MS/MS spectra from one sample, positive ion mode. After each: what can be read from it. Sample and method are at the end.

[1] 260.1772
89.1069 21 C4H13N2+
114.0903 48 C6H12NO+
130.0652 351 C9H8N+
131.0677 28
171.0921 34 C11H11N2+
172.0752 34 C11H10NO+
189.0576 23
243.1493 279 C15H19N2O+
244.1553 59
260.1759 999 precursor
Identity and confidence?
Likely formula C15H21N3O ([M+H]+, ion C15H22N3O+). Retention 2.3 min.

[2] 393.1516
216.0899 897 C12H12N2O2+•
225.0660 191 C13H9N2O2+
231.1076 98 C8H15N4O4+
240.0886 577 C12H10N5O+
246.1037 179
300.1079 584 C14H14N5O3+
301.1129 100
307.9932 100
363.0046 109
393.1513 999 precursor
Identity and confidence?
Likely formula C16H20N6O6 ([M+H]+, ion C16H21N6O6+). This scan alone may not settle the call. Retention 2.3 min.
Ranked candidates for C16H20N6O6 [M+H]+: COC(=O)NC(C(=O)OC)C(O)Cc1c(C)nc2n(C)c3nc[nH]c3c(=O)n12, p=28%; something else, p=72%

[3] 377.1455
172.0872 170 C10H10N3+
175.0844 22
199.0667 35
216.0760 69 C11H10N3O2+
243.0871 592
244.0878 34
325.0229 22
333.2199 25
351.1920 23
377.1471 999 precursor
Which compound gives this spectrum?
[M+H]+ of C17H20N4O6, probably Riboflavin, Cc1cc2nc3c(=O)[nH]c(=O)nc-3n(CC(O)C(O)C(O)CO)c2cc1C. Retention 2.3 min.
Ranked candidates for C17H20N4O6 [M+H]+: Riboflavin, Cc1cc2nc3c(=O)[nH]c(=O)nc-3n(CC(O)C(O)C(O)CO)c2cc1C, p=90%; something else, p=10%

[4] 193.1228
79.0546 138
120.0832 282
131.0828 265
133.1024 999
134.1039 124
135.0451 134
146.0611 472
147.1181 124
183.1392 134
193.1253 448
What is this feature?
Likely formula C12H16O2 ([M+H]+, ion C12H17O2+). Retention 2.3 min.

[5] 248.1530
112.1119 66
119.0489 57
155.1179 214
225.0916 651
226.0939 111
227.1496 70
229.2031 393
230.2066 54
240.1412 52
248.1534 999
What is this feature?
Small ions: 112.1119 C7H14N+. Retention 2.3 min.

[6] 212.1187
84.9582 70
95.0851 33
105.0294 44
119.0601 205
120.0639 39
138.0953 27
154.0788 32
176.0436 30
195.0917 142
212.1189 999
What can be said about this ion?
Likely formula C13H13N3 ([M+H]+, ion C13H14N3+). Retention 2.4 min.

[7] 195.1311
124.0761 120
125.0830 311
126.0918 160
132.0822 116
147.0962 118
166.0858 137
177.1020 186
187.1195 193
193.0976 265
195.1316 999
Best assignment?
Unknown. Retention 2.4 min.

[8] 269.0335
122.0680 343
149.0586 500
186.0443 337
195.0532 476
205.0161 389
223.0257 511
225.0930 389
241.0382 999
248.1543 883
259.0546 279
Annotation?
Precursor loses CO to 241.0382, CH2O2 + H2O to 205.0161. Retention 2.4 min.

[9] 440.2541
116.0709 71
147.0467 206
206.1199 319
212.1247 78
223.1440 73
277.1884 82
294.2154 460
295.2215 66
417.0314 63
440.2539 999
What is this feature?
Likely formula C25H33N3O4 ([M+H]+, ion C25H34N3O4+). Retention 2.5 min.

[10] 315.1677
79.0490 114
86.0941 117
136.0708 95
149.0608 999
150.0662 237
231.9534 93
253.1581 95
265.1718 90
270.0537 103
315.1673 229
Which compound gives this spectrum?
Tentative composition C16H24N2NaO3+. This scan alone may not settle the call. Retention 2.5 min.

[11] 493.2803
84.0778 71
229.2020 121 C11H25N4O+
253.0869 73 C16H13O3+
265.0885 65 C20H11N+•
285.0042 66
310.9002 71
368.1834 71
452.3889 78
466.2686 105 C27H36N3O4+
493.2807 999 precursor
Identity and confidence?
Tentatively O=C1C2c3cc(ccc3OC2c2ccc(O)cc2)C2CC(O)=NCCCN1CCCCNCCCN2 or a related isomer (C28H36N4O4, [M+H]+). This scan alone may not settle the call. Retention 2.5 min.
Ranked candidates for C28H36N4O4 [M+H]+: O=C1C2c3cc(ccc3OC2c2ccc(O)cc2)C2CC(O)=NCCCN1CCCCNCCCN2, p=30%; O=C1CC2NCCCCNCCCN(CCCN1)C(=O)C1c3cc2ccc3OC1c1ccc(O)cc1, p=7%; O=C1CC2NCCCNCCCCN(CCCN1)C(=O)C=Cc1ccc(O)c(c1)Oc1ccc2cc1, p=6%; O=C1CC2NCCCNCCCCN(CCCN1)C(=O)C1c3c(cccc32)OC1c1ccc(O)cc1, p=5%; something else, p=52%

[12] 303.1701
96.0809 62 C6H10N+
124.0756 280 C7H10NO+
135.1175 64 C10H15+
171.1145 72
180.1017 999 C10H14NO2+
181.1017 141 C14H13+
200.2126 67
247.1138 64
263.0814 67
303.1708 174 precursor
Annotation?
Tentative composition C17H23N2O3+. Retention 2.5 min.

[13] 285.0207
92.0496 133 C6H6N+ from *c1ccc(N)cc1
93.0566 23
108.0425 109 C4H4N4+•
130.0228 24
155.9729 27
156.0114 999 C6H6NO2S+ from *S(=O)(=O)c1ccc(N)cc1
157.0170 34
251.1608 57
269.1742 46
285.0219 477 precursor
Best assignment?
[M+H]+ of C10H9ClN4O2S, probably Sulfachloropyridazine, Nc1ccc(S(=O)(=O)Nc2ccc(Cl)nn2)cc1. Retention 2.6 min.
Ranked candidates for C10H9ClN4O2S [M+H]+: Sulfachloropyridazine, Nc1ccc(S(=O)(=O)Nc2ccc(Cl)nn2)cc1, p=73%; Sulfaclozine, Nc1ccc(S(=O)(=O)Nc2cncc(Cl)n2)cc1, p=9%; something else, p=18%

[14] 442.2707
119.0482 105 C8H7O+
147.0453 551
206.0924 105 C10H12N3O2+
206.1181 785 C12H16NO2+
207.1195 115
277.1906 140 C16H25N2O2+
294.2191 310
295.2235 239 C16H29N3O2+•
440.2552 999
442.2717 675 precursor
Identity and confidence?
Tentative composition C25H36N3O4+. This scan alone may not settle the call. Retention 2.6 min.

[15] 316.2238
86.0943 370
105.0331 212 C7H5O+
132.0995 104
149.0604 999 C9H9O2+
157.1335 659 C8H17N2O+
185.1288 522 C9H17N2O2+
186.9326 113
189.0088 182
231.0261 110
299.2025 104
Annotation?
Likely formula C15H29N3O4 ([M+H]+, ion C15H30N3O4+). Retention 2.6 min.
Ranked candidates for C15H29N3O4 [M+H]+: Ala-Leu-Leu, CC(C)CC(NC(=O)C(CC(C)C)NC(=O)C(C)N)C(=O)O, p=7%; Leu-Ala-Leu, CC(C)CC(N)C(=O)NC(C)C(=O)NC(CC(C)C)C(=O)O, p=7%; Ala-Ile-Ile, CCC(C)C(NC(=O)C(NC(=O)C(C)N)C(C)CC)C(=O)O, p=5%; Ala-Ile-Leu, CCC(C)C(NC(=O)C(C)N)C(=O)NC(CC(C)C)C(=O)O, p=5%; Ala-Leu-Ile, CCC(C)C(NC(=O)C(CC(C)C)NC(=O)C(C)N)C(=O)O, p=4%; something else, p=72%

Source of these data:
Organism: Homo sapiens
Mass spectrometer: impact
Method: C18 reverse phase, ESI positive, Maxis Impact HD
Material: feces
Time: day 6
Extract: ethanol-water (9:1)
Clinical group: healthy
Study: Malawi Legume Study
MassIVE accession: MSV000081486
